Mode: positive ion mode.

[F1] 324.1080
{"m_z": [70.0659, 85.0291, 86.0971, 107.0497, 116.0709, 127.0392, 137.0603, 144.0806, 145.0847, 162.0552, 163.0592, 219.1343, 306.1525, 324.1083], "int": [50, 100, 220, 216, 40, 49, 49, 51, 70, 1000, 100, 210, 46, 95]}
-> Ion formula probably C15H18NO7+. This ion alone may not settle the call. Eluted at 2.9 min.
Annotated peaks: m/z 70.0659 C4H8N+; m/z 85.0291 C4H5O2+; m/z 86.0971 C5H12N+; m/z 107.0497 C7H7O+; m/z 116.0709 C5H10NO2+; m/z 127.0392 C6H7O3+; m/z 137.0603 C8H9O2+; m/z 144.0806 C10H10N+; m/z 162.0552 C9H8NO2+; m/z 324.1083 C15H18NO7+ (precursor)

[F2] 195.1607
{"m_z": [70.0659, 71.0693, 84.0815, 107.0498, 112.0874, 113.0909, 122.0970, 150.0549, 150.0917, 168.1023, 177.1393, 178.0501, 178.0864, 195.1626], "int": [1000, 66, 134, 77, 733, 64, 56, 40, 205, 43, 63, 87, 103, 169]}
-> Ion formula probably C10H19N4+. Eluted at 2.9 min.
Annotated peaks: m/z 70.0659 C4H8N+; m/z 84.0815 C5H10N+; m/z 112.0874 C5H10N3+ loss of C5H9N; m/z 122.0970 C8H12N+ loss of C2H7N3; m/z 195.1626 C10H19N4+ (precursor)

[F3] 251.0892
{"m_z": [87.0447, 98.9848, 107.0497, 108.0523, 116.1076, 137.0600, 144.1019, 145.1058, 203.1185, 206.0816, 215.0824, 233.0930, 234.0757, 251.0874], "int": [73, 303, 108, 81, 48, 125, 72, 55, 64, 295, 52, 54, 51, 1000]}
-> Fragments with one fitting formula: 116.1076 C6H14NO+, 107.0497 C7H7O+, 87.0447 C4H7O2+. Eluted at 2.7 min.

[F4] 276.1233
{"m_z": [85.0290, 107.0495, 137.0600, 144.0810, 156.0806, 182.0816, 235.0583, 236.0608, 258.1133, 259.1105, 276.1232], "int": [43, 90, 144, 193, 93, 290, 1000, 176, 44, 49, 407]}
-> C15H18NO4+; most likely C15H17NO4 as [M+H]+. No structure assigned. Much of the strong signal is not assigned to this ion. Eluted at 2.8 min.

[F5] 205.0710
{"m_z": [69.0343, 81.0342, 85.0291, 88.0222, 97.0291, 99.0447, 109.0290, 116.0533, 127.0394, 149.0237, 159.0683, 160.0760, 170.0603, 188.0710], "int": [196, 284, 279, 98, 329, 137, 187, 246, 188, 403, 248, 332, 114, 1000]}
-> Composition C8H13O6+; not identified further. Eluted at 2.8 min.

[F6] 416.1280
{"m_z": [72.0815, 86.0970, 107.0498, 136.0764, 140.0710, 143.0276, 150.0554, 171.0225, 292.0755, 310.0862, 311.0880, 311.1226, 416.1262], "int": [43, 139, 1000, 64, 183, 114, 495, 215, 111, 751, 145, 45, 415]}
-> Formula candidates: C20H22N3O5S+ (85% of fragment height). Top candidate: [M+H]+ of C20H21N3O5S. Under C20H22N3O5S+: main product ions: 311.1226 C18H19N2OS+, 310.0862 C13H16N3O4S+, 292.0755 C13H14N3O3S+, 171.0225 C6H7N2O2S+, 150.0554 C8H8NO2+, 143.0276 C5H7N2OS+, 140.0710 C7H10NO2+, 136.0764 C8H10NO+, 107.0498 C7H7O+, 86.0970 C5H12N+, 72.0815 C4H10N+. Eluted at 3.0 min.

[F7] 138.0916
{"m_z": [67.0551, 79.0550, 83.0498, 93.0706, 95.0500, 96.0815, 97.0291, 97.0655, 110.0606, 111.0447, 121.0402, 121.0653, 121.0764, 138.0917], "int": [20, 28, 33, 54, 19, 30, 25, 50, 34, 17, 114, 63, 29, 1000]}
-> Composition C8H12NO+; not identified further. Eluted at 3.0 min.
Annotated peaks: m/z 67.0551 C5H7+ loss of C3H5NO; m/z 79.0550 C6H7+ loss of C2H5NO; m/z 83.0498 C5H7O+ loss of C3H5N; m/z 93.0706 C7H9+ loss of CH3NO; m/z 95.0500 C6H7O+ loss of C2H5N; m/z 96.0815 C6H10N+ loss of C2H2O; m/z 97.0655 C6H9O+ loss of C2H3N; m/z 110.0606 C6H8NO+ loss of C2H4; m/z 121.0653 C8H9O+ loss of NH3; m/z 138.0917 C8H12NO+ (precursor)

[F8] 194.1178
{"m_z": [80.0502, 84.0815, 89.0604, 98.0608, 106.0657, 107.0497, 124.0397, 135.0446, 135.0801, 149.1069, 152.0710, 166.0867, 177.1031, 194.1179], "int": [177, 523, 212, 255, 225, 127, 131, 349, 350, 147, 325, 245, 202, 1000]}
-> C11H16NO2+; most likely C11H15NO2 as [M+H]+. No structure assigned. Eluted at 2.7 min.
Annotated peaks: m/z 80.0502 C5H6N+; m/z 84.0815 C5H10N+; m/z 98.0608 C5H8NO+ loss of C6H8O; m/z 106.0657 C7H8N+ loss of C4H8O2; m/z 107.0497 C7H7O+ loss of C4H9NO; m/z 124.0397 C6H6NO2+ loss of C5H10; m/z 135.0446 C8H7O2+ loss of C3H9N; m/z 135.0801 C9H11O+ loss of C2H5NO; m/z 152.0710 C8H10NO2+ loss of C3H6; m/z 166.0867 C9H12NO2+ loss of C2H4; m/z 194.1179 C11H16NO2+ (precursor)

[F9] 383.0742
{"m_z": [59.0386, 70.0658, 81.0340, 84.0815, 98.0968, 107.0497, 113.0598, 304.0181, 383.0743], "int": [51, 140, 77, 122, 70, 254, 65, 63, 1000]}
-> Fragments with one fitting formula: 113.0598 C6H9O2+, 107.0497 C7H7O+, 98.0968 C6H12N+, 84.0815 C5H10N+, 81.0340 C5H5O+, 70.0658 C4H8N+. Commonly read as 84.0815 (lysine or pipecolate immonium), 70.0658 (proline immonium), though other structures fit. Eluted at 2.7 min.

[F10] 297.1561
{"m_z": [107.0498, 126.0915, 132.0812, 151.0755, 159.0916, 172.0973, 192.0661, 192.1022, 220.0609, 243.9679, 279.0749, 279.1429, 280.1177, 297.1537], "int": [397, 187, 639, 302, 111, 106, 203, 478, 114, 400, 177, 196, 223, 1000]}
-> Fragments with one fitting formula: 172.0973 C8H14NO3+, 132.0812 C9H10N+, 126.0915 C7H12NO+, 107.0498 C7H7O+. Eluted at 3.0 min.

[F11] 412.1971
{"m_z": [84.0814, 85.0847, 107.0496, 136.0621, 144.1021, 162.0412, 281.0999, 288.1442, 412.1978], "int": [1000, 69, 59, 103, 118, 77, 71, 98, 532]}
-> C20H30NO8+; most likely C20H29NO8 as [M+H]+. No structure assigned. Eluted at 2.9 min.
Annotated peaks: m/z 84.0814 C5H10N+; m/z 107.0496 C7H7O+; m/z 144.1021 C7H14NO2+; m/z 162.0412 C5H8NO5+; m/z 412.1978 C20H30NO8+ (precursor)

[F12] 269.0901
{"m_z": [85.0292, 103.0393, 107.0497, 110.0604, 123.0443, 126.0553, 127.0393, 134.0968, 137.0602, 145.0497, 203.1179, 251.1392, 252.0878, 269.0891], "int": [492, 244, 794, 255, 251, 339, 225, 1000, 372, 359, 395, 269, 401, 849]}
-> Fragments with one fitting formula: 137.0602 C8H9O2+, 134.0968 C9H12N+, 127.0393 C6H7O3+, 126.0553 C6H8NO2+, 123.0443 C7H7O2+, 110.0604 C6H8NO+, 107.0497 C7H7O+, 103.0393 C4H7O3+, 85.0292 C4H5O2+. Eluted at 2.8 min.

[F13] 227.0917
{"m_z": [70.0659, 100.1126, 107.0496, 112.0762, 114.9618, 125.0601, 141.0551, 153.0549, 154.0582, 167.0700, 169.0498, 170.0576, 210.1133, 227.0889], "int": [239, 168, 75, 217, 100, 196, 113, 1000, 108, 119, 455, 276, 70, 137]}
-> Precursor loses C2H4O2 to 167.0700. Fragments with one fitting formula: 153.0549 C8H9O3+, 141.0551 C7H9O3+, 125.0601 C7H9O2+, 107.0496 C7H7O+, 70.0659 C4H8N+. Commonly read as 70.0659 (proline immonium), though other structures fit. Eluted at 2.8 min.

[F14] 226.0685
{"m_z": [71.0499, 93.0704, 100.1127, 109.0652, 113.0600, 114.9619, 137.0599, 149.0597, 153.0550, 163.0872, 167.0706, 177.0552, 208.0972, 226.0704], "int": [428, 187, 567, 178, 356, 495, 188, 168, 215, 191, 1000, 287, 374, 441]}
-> Ion formula probably C8H13NNaO5+. This ion alone may not settle the call. Eluted at 3.0 min.

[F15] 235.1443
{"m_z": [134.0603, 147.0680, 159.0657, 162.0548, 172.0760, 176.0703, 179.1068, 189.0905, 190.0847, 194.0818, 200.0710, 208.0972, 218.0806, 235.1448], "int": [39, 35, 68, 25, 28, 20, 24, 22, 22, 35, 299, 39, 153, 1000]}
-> Composition C13H19N2O2+; not identified further. This ion alone may not settle the call. Eluted at 2.6 min.

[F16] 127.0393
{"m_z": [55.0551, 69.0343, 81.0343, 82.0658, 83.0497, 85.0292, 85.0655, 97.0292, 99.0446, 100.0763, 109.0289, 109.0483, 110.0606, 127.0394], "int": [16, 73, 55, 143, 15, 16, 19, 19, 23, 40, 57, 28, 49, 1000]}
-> Composition C6H7O3+; not identified further. Eluted at 2.7 min.

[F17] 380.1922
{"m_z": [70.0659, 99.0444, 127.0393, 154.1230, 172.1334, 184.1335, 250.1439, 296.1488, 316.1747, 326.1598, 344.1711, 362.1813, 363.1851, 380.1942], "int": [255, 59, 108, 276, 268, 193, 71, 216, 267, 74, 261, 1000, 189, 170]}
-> C16H30NO9+; most likely C16H29NO9 as [M+H]+. No structure assigned. Likely class: Carboxylic acids and derivatives. Eluted at 2.9 min.
Annotated peaks: m/z 70.0659 C4H8N+; m/z 99.0444 C5H7O2+; m/z 127.0393 C6H7O3+; m/z 154.1230 C9H16NO+; m/z 172.1334 C9H18NO2+; m/z 184.1335 C10H18NO2+; m/z 250.1439 C14H20NO3+; m/z 344.1711 C16H26NO7+ loss of 2 H2O; m/z 380.1942 C16H30NO9+ (precursor)

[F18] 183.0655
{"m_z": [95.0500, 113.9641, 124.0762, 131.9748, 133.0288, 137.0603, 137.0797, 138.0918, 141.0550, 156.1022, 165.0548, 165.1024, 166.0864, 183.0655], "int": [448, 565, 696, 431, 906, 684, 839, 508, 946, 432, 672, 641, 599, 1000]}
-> Precursor loses H2O to 165.0548, C2H2O to 141.0550, CH2O2 to 137.0603. Fragments with one fitting formula: 141.0550 C7H9O3+, 137.0603 C8H9O2+, 95.0500 C6H7O+. Eluted at 2.8 min.

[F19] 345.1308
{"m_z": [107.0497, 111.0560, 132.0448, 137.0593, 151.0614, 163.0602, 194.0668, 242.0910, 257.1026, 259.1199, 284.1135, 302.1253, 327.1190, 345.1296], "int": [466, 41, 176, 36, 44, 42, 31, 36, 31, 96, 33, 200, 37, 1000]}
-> Precursor loses HNCO to 302.1253. Fragments with one fitting formula: 111.0560 C5H7N2O+, 107.0497 C7H7O+. Formula candidates: C15H17N6O4+ (62% of fragment height). Eluted at 2.9 min.

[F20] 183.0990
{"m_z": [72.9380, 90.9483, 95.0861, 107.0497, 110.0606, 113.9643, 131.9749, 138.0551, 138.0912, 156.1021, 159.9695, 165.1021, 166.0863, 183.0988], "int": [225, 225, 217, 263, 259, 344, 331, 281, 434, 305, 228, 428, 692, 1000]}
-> Ion formula probably C6H11N6O+. The call may need more than this one scan. Eluted at 3.0 min.

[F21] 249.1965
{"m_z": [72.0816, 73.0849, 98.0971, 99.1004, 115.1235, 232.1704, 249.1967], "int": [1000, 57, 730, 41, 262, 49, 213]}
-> C15H25N2O+; most likely C15H24N2O as [M+H]+. No structure assigned. Eluted at 3.1 min.
Annotated peaks: m/z 72.0816 C4H10N+; m/z 98.0971 C6H12N+; m/z 115.1235 C6H15N2+; m/z 232.1704 C15H22NO+ loss of NH3; m/z 249.1967 C15H25N2O+ (precursor)

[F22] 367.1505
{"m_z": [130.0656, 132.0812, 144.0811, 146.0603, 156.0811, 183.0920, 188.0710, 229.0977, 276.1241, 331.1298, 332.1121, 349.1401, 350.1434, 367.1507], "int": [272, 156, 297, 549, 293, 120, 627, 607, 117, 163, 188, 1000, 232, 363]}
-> Likely 1-beta-D-Glucopyranosyl-L-tryptophan, NC(Cc1cn(C2OC(CO)C(O)C(O)C2O)c2ccccc12)C(=O)O or a close isomer (C17H22N2O7, [M+H]+). Eluted at 3.1 min.
Annotated peaks: m/z 130.0656 C9H8N+; m/z 132.0812 C9H10N+; m/z 144.0811 C10H10N+; m/z 146.0603 C9H8NO+; m/z 156.0811 C11H10N+; m/z 183.0920 C12H11N2+; m/z 188.0710 C11H10NO2+; m/z 229.0977 C13H13N2O2+; m/z 276.1241 C15H18NO4+ loss of C2H5NO3; m/z 331.1298 C17H19N2O5+ loss of 2 H2O; m/z 349.1401 C17H21N2O6+ loss of H2O; m/z 367.1507 C17H23N2O7+ (precursor)
Ranked candidates for C17H22N2O7 [M+H]+: Tryptophan 2-C-mannoside, NC(Cc1c(C2OC(CO)C(O)C(O)C2O)[nH]c2ccccc12)C(=O)O: 0.30; 1-beta-D-Glucopyranosyl-L-tryptophan, NC(Cc1cn(C2OC(CO)C(O)C(O)C2O)c2ccccc12)C(=O)O: 0.22; O=C(O)C1Cc2c([nH]c3ccccc23)C(C(O)C(O)C(O)C(O)CO)N1: 0.03; other: 0.45

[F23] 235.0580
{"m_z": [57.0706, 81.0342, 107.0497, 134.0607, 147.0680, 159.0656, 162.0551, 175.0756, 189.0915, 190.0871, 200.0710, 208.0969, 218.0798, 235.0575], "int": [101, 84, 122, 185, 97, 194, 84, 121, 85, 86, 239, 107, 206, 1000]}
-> Fragments with one fitting formula: 159.0656 C7H11O4+, 107.0497 C7H7O+, 81.0342 C5H5O+. Eluted at 2.7 min.

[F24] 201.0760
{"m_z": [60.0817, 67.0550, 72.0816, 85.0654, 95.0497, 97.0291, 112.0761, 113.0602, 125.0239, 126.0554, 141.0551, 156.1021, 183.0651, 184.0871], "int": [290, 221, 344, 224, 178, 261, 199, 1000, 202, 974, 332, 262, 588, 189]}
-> Precursor loses H2O to 183.0651, C2H4O2 to 141.0551. Fragments with one fitting formula: 141.0551 C7H9O3+, 126.0554 C6H8NO2+, 125.0239 C6H5O3+, 113.0602 C6H9O2+, 97.0291 C5H5O2+, 95.0497 C6H7O+, 85.0654 C5H9O+. Eluted at 2.7 min.

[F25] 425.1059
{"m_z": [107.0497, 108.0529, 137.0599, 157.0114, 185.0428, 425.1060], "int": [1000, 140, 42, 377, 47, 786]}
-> C17H22NaO11+; most likely C17H22O11 as [M+Na]+. No structure assigned. This ion alone may not settle the call. Eluted at 2.8 min.
Annotated peaks: m/z 107.0497 C7H7O+; m/z 137.0599 C8H9O2+; m/z 157.0114 C4H6NaO5+; m/z 185.0428 C6H10NaO5+; m/z 425.1060 C17H22NaO11+ (precursor)

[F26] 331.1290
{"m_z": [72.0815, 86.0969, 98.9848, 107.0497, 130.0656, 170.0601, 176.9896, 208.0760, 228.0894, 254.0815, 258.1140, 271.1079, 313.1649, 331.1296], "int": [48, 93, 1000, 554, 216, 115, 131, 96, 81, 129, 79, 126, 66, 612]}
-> Precursor loses C2H4O2 to 271.1079. Fragments with one fitting formula: 130.0656 C9H8N+, 107.0497 C7H7O+, 86.0969 C5H12N+. Commonly read as 130.0656 (indole methylene), though other structures fit. Eluted at 2.8 min.

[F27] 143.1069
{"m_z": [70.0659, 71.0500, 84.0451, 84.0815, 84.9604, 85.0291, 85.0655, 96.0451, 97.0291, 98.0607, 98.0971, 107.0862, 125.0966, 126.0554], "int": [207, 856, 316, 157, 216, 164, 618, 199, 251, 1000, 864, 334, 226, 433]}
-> Precursor loses H2O to 125.0966, 2 H2O to 107.0862. Fragments with one fitting formula: 125.0966 C8H13O+, 98.0971 C6H12N+, 98.0607 C5H8NO+, 85.0655 C5H9O+, 85.0291 C4H5O2+, 84.0815 C5H10N+, 84.0451 C4H6NO+. Commonly read as 84.0815 (lysine or pipecolate immonium), 84.0451 (glutamate or glutamine fragment), though other structures fit. Eluted at 3.0 min.

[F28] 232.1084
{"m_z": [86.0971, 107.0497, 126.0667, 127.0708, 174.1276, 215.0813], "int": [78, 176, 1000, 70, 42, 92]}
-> C12H14N3O2+; most likely C12H13N3O2 as [M+H]+. No structure assigned. Eluted at 3.0 min.
Annotated peaks: m/z 107.0497 C7H7O+; m/z 126.0667 C5H8N3O+

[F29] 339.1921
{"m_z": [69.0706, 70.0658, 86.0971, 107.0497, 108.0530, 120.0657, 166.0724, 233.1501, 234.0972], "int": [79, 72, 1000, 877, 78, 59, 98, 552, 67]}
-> Fragments with one fitting formula: 120.0657 C4H10NO3+, 107.0497 C7H7O+, 86.0971 C5H12N+, 70.0658 C4H8N+, 69.0706 C5H9+. Commonly read as 86.0971 (leucine or isoleucine immonium), though other structures fit. Formula candidates: C17H27N2O5+ (73% of fragment height). Eluted at 2.9 min.

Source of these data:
Sample origin: Cyrtopodium glutiniferum
MS platform: Q Exactive Plus
Preparation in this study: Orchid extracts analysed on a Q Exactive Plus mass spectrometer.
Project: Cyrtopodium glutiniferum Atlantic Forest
